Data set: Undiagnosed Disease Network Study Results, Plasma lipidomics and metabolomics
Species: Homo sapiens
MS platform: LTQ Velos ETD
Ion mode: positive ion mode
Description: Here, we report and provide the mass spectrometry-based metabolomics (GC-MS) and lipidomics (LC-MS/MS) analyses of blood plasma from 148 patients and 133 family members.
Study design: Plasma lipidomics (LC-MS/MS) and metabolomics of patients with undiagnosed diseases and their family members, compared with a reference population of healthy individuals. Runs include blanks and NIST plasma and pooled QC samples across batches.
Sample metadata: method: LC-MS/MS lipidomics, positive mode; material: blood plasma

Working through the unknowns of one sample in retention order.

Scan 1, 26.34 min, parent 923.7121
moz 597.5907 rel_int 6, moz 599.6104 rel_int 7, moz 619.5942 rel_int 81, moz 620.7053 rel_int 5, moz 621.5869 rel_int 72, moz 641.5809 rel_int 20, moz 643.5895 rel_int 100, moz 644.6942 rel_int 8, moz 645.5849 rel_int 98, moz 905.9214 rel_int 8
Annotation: Best ion formula, uncertain: C59H96NaO6+.
Peak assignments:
- 599.6104 C40H80NaO+
- 643.5895 C39H79O6+
- 645.5849 C42H77O4+

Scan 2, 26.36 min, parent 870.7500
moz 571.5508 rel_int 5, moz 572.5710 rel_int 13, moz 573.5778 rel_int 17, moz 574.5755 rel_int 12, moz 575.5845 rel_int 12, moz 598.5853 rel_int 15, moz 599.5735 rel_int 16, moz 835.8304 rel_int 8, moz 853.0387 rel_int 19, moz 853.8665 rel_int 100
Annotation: Best ion formula, uncertain: C55H98NO6+. What was isolated is the M+2 isotope of that ion.

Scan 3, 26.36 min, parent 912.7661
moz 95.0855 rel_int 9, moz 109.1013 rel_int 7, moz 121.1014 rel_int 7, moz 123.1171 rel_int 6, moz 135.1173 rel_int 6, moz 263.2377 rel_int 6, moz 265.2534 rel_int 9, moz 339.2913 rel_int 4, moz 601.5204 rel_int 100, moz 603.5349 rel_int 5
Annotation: Best ion formula, uncertain: C57H102NO7+.
Peak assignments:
- 95.0855 C7H11+
- 109.1013 C8H13+
- 121.1014 C9H13+
- 123.1171 C9H15+
- 135.1173 C10H15+
- 263.2377 C18H31O+
- 265.2534 C18H33O+
- 339.2913 C21H39O3+
- 601.5204 C39H69O4+
- 603.5349 C39H71O4+
